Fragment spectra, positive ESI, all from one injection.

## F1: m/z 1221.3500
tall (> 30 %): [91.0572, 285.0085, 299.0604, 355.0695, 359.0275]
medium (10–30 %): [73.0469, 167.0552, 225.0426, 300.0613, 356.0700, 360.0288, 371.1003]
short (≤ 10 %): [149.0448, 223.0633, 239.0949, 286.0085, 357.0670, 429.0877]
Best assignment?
Likely siloxane background ion. Confidence 0.95. RT 409 s.

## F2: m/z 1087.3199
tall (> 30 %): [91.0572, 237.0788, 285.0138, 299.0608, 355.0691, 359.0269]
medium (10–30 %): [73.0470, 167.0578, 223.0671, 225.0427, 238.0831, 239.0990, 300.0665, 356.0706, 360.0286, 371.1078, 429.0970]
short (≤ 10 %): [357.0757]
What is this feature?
Likely siloxane background ion. Confidence 0.95. RT 410 s.

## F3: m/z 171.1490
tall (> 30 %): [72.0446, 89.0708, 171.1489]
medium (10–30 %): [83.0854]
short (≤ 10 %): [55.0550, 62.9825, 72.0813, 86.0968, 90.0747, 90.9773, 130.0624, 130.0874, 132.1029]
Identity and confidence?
Likely 3-Cyclohexyl-1,1-dimethylurea, CN(C)C(=O)NC1CCCCC1 (C9H18N2O, [M+H]+). Confidence 0.71. RT 412 s.
Ranked candidates for C9H18N2O [M+H]+: 0.71 3-Cyclohexyl-1,1-dimethylurea, CN(C)C(=O)NC1CCCCC1; 0.29 other

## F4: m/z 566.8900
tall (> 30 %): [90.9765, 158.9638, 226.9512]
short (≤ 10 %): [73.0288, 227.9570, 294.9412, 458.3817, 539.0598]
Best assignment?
Likely inorganic or metal-containing ion. Confidence 0.80. RT 412 s.

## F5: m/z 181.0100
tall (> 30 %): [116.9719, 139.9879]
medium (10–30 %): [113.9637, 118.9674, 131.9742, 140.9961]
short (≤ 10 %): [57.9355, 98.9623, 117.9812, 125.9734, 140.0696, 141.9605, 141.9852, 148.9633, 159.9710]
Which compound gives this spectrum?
Likely inorganic or metal-containing ion. Confidence 0.80. RT 413 s.

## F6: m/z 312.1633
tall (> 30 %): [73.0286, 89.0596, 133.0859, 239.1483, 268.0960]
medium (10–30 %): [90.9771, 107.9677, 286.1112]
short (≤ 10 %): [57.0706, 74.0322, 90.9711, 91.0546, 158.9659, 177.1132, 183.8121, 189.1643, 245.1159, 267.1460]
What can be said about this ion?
C12H26NO8+; most likely C12H22O8 as [M+NH4]+. No structure assigned. A better scan would help confirm this. Confidence 0.70. RT 413 s.
Ranked candidates for C12H22O8 [M+NH4]+: 0.10 O=COCCOCCOCCOCCOCCOC=O (in silico); 0.03 O=C(O)CCOCCOCCOCCOCCC(=O)O; 0.87 other

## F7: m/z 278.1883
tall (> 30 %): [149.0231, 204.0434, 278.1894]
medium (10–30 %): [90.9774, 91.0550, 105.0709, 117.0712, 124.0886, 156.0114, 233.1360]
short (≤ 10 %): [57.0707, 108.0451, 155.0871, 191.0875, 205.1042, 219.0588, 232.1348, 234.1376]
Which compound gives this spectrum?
The ion is C20H24N+. Some main peaks are unassigned, so the spectrum may be mixed. RT 413 s.

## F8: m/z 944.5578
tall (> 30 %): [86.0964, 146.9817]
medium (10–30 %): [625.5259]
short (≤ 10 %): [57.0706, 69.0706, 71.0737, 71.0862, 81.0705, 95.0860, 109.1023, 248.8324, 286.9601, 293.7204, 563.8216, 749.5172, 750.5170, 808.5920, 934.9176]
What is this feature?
Small ions: 86.0964 C5H12N+, 81.0705 C6H9+. RT 415 s.

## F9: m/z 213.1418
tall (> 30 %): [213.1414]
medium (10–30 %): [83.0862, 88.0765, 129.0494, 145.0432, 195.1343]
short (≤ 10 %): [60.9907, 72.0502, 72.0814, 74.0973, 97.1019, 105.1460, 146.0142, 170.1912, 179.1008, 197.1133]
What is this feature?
Small ions: 97.1019 C7H13+, 83.0862 C6H11+, 74.0973 C4H12N+. RT 415 s.

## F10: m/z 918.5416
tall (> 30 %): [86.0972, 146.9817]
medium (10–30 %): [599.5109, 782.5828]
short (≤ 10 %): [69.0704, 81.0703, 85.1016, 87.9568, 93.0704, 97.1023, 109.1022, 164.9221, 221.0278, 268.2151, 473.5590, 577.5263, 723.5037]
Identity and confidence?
Small ions: 86.0972 C5H12N+, 81.0703 C6H9+. RT 416 s.

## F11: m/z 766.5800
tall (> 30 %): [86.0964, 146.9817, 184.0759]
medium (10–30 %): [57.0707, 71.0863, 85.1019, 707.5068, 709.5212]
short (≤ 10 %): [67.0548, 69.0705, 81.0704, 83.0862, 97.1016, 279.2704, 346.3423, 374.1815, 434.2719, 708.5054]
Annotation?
Neutral losses: C3H9N to 707.5068. Best ion formula, uncertain: C44H81NO7P+. Another ion of the same compound would help confirm this. Confidence 0.63. RT 417 s.

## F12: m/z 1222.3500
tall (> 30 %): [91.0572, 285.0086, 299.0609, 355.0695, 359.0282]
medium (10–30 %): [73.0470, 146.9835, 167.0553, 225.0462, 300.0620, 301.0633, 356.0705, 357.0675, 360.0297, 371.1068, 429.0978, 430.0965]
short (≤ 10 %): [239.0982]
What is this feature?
Likely siloxane background ion. Confidence 0.95. RT 420 s.

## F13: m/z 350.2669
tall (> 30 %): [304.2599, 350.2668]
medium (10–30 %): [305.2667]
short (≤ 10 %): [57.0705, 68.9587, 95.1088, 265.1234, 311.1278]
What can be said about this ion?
Neutral losses: CH2O2 to 304.2599. Small ions: 57.0705 C4H9+. RT 421 s.

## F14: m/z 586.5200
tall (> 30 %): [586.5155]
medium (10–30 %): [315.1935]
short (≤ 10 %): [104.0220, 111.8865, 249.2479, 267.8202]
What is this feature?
The ion is C36H69NNaO3+. Another ion of the same compound would help confirm this. RT 421 s.

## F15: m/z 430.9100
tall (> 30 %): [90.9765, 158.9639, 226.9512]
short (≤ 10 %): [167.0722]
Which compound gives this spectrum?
Likely inorganic or metal-containing ion. Confidence 0.80. RT 422 s.

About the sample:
Sample origin: Homo sapiens
Instrument: Q Exactive
Preparation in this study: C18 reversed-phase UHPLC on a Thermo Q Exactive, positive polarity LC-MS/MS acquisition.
Method: C18 RP-UHPLC, positive mode, Q Exactive
Material: blood plasma
Title: ONR HumanStudy
Repository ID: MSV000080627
